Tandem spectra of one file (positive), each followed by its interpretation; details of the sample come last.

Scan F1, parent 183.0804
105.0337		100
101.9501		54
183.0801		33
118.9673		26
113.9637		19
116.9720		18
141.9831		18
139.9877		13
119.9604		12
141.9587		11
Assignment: Tentative composition C13H11O+. The call may need more than this one scan. Some main peaks are unassigned, so the spectrum may be mixed. Retention 2556 s.

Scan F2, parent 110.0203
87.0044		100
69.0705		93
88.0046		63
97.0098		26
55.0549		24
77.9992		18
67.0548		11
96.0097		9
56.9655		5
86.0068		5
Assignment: No formula scored well. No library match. Retention 2570 s.

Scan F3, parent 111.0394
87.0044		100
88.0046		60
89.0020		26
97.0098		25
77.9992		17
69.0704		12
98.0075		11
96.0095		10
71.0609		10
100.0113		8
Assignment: No formula scored well. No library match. Retention 2552 s.

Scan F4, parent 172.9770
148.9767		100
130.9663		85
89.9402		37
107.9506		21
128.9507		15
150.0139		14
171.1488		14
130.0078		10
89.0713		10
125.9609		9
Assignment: Likely inorganic or metal-containing ion. Retention 2556 s.

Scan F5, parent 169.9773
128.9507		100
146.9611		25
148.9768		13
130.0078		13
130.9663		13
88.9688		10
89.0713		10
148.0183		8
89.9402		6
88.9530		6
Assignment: Likely inorganic or metal-containing ion. Retention 2562 s.

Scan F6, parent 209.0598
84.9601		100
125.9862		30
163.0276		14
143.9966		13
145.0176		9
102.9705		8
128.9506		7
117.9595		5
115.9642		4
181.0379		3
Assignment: Reads as calcium adduct ion (CaC8H13N2O2+). Retention 2569 s.

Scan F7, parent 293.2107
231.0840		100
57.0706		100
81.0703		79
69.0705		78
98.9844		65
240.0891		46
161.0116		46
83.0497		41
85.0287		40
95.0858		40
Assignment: The ion is C18H29O3+. Retention 2561 s.
Peaks: m/z 57.0706 C4H9+; m/z 69.0705 C5H9+; m/z 81.0703 C6H9+; m/z 83.0497 C5H7O+; m/z 85.0287 C4H5O2+; m/z 95.0858 C7H11+ loss of C11H18O3

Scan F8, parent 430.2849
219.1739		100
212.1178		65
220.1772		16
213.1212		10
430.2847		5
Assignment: Tentative composition C28H36N3O+. Retention 2566 s.
Peaks: m/z 212.1178 C13H14N3+; m/z 219.1739 C15H23O+; m/z 430.2847 C28H36N3O+ (precursor)
Structure candidates for C28H35N3O [M+H]+, most likely first: CC(C)(C)c1cc(CNC(=Nc2ccccc2)Nc2ccccc2)cc(C(C)(C)C)c1O (in silico) (13%); other (87%)

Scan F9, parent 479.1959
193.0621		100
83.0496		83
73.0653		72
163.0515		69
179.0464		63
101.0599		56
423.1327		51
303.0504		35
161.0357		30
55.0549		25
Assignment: By mass alone: 101.0599 C5H9O2+, 83.0496 C5H7O+, 73.0653 C4H9O+. No formula scored well. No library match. Retention 2563 s.

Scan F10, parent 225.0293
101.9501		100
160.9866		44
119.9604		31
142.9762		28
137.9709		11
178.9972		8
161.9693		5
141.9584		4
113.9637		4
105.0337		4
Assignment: Likely inorganic or metal-containing ion. Retention 2553 s.

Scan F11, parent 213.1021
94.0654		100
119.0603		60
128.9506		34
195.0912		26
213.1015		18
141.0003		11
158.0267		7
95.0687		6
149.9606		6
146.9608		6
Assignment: [M+H]+ of C13H12N2O, probably 1,3-Diphenylurea, O=C(Nc1ccccc1)Nc1ccccc1. Class: Benzene and substituted derivatives. Retention 2559 s.
Peaks: m/z 94.0654 C6H8N+ from *Nc1ccccc1; m/z 119.0603 C7H7N2+ loss of C6H6O; m/z 195.0912 C13H11N2+ loss of H2O; m/z 213.1015 C13H13N2O+ (precursor)
Structure candidates for C13H12N2O [M+H]+, most likely first: 1,3-Diphenylurea, O=C(Nc1ccccc1)Nc1ccccc1 (73%); other (27%)

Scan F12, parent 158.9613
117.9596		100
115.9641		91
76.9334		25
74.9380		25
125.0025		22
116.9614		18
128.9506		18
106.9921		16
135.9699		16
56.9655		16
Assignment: Likely inorganic or metal-containing ion. Retention 2557 s.

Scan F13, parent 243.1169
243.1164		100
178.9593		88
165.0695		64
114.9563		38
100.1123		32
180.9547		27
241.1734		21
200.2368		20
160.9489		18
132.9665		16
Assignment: Tentative composition C19H15+. The call may need more than this one scan. Some main peaks are unassigned, so the spectrum may be mixed. Retention 2564 s.

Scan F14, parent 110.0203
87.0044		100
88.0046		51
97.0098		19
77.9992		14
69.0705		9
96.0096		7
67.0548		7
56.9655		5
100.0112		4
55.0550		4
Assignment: Reads as magnesium adduct ion (MgC2H4N3O+). Retention 2553 s.

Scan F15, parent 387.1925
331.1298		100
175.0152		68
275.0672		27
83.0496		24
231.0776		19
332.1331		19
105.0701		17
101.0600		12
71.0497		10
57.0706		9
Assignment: Tentative composition C21H27N2O5+. Retention 2562 s.
Peaks: m/z 57.0706 C4H9+; m/z 71.0497 C4H7O+; m/z 83.0496 C5H7O+; m/z 101.0600 C5H9O2+; m/z 105.0701 C8H9+; m/z 231.0776 C12H11N2O3+ loss of C9H16O2; m/z 275.0672 C13H11N2O5+ loss of C8H16; m/z 331.1298 C17H19N2O5+ loss of C4H8

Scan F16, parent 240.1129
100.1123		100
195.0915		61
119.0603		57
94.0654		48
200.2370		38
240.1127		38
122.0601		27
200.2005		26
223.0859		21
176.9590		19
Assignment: C14H14N3O+; most likely C14H13N3O as [M+H]+. No structure assigned. Retention 2562 s.
Peaks: m/z 94.0654 C6H8N+ loss of C8H6N2O; m/z 119.0603 C7H7N2+ loss of C7H7NO; m/z 122.0601 C7H8NO+ loss of C7H6N2; m/z 195.0915 C13H11N2+ loss of CH3NO; m/z 223.0859 C14H11N2O+ loss of NH3; m/z 240.1127 C14H14N3O+ (precursor)

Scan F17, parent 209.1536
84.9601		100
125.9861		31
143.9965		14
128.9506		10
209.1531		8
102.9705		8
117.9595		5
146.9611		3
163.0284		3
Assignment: Tentative composition C13H21O2+. The call may need more than this one scan. Some main peaks are unassigned, so the spectrum may be mixed. Retention 2557 s.

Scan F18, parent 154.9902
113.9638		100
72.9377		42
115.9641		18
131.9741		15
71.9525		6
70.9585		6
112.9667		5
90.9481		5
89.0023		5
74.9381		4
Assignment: Likely inorganic or metal-containing ion. Retention 2569 s.

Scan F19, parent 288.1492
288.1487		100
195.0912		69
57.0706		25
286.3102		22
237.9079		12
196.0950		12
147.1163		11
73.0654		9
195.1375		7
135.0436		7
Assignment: [M+H]+ of C19H17N3; a weak lead is C.I. Basic Red 9, N=C1C=CC(=C(c2ccc(N)cc2)c2ccc(N)cc2)C=C1 or something close to it. Retention 2564 s.
Peaks: m/z 57.0706 C4H9+; m/z 195.0912 C13H11N2+ loss of C6H7N; m/z 288.1487 C19H18N3+ (precursor)
Structure candidates for C19H17N3 [M+H]+, most likely first: C.I. Basic Red 9, N=C1C=CC(=C(c2ccc(N)cc2)c2ccc(N)cc2)C=C1 (18%); N=C1C=CC(=C(c2cccc(N)c2)c2cccc(N)c2)C=C1 (9%); other (73%)

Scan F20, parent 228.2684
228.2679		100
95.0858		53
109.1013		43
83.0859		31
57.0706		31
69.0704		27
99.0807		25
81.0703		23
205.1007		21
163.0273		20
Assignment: The ion is C15H34N+. Retention 2566 s.

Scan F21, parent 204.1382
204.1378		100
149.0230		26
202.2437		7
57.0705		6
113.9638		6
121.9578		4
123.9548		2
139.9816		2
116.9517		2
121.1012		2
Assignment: Tentative composition C13H18NO+. Retention 2555 s.

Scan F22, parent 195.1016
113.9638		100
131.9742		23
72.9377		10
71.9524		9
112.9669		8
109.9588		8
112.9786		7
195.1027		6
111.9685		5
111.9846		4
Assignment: Tentative composition C11H15O3+. Some main peaks are unassigned, so the spectrum may be mixed. Retention 2570 s.

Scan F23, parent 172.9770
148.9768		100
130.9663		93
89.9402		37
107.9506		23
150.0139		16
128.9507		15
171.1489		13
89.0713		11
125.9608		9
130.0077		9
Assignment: Likely inorganic or metal-containing ion. Retention 2567 s.

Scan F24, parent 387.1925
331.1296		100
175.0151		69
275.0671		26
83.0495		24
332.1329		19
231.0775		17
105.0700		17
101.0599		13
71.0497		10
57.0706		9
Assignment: Tentative composition C21H27N2O5+. Retention 2551 s.
Peaks: m/z 57.0706 C4H9+; m/z 71.0497 C4H7O+; m/z 83.0495 C5H7O+; m/z 101.0599 C5H9O2+; m/z 105.0700 C8H9+; m/z 231.0775 C12H11N2O3+ loss of C9H16O2; m/z 275.0671 C13H11N2O5+ loss of C8H16; m/z 331.1296 C17H19N2O5+ loss of C4H8

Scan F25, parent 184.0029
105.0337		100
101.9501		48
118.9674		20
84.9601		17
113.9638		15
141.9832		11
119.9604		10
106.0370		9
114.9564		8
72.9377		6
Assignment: Likely inorganic or metal-containing ion. Retention 2554 s.

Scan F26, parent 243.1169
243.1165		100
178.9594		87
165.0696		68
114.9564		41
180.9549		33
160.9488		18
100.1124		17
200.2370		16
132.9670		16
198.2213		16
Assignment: Tentative composition C19H15+. The call may need more than this one scan. Some main peaks are unassigned, so the spectrum may be mixed. Retention 2554 s.

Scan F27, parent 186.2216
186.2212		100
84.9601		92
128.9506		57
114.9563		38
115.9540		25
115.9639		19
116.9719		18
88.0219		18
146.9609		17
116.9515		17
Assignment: Likely inorganic or metal-containing ion. Retention 2553 s.

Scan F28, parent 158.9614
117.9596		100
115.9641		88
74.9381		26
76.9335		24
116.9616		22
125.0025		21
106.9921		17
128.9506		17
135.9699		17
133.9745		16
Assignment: Likely inorganic or metal-containing ion. Retention 2568 s.

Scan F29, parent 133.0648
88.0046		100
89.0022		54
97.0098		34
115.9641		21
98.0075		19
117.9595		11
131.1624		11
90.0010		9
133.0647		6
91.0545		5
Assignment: Tentative composition C9H9O+. The call may need more than this one scan. Some main peaks are unassigned, so the spectrum may be mixed. Retention 2559 s.

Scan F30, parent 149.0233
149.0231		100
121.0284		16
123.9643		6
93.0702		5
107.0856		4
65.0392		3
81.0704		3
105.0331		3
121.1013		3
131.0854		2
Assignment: The ion is C8H5O3+. Retention 2552 s.

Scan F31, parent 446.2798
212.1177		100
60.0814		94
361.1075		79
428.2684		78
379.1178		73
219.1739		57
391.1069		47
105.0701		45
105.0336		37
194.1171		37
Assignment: The ion is C28H36N3O2+. A better scan would help confirm this. Retention 2565 s.
Peaks: m/z 60.0814 C3H10N+; m/z 105.0336 C7H5O+; m/z 105.0701 C8H9+; m/z 194.1171 C11H16NO2+; m/z 212.1177 C13H14N3+; m/z 219.1739 C15H23O+

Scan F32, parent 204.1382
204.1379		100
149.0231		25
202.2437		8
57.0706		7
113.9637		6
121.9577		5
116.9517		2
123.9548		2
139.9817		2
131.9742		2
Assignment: Tentative composition C13H18NO+. Retention 2566 s.

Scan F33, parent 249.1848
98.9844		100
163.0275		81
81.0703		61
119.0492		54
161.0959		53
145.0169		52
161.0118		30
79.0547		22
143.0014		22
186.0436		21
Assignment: C16H25O2+; most likely C16H24O2 as [M+H]+. No structure assigned. Some main peaks are unassigned, so the spectrum may be mixed. Retention 2558 s.

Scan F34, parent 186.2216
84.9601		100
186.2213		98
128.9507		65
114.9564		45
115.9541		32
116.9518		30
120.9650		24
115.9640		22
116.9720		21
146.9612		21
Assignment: Tentative composition C12H28N+. May be an in-source fragment. Some main peaks are unassigned, so the spectrum may be mixed. Retention 2564 s.

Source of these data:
Organism or sample type: Nelumbo nucifera
Mass spectrometer: Q Exactive
Study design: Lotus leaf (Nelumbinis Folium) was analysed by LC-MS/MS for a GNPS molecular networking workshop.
Run details: method: Q Exactive; material: leaf
Study: Workshop molecular network
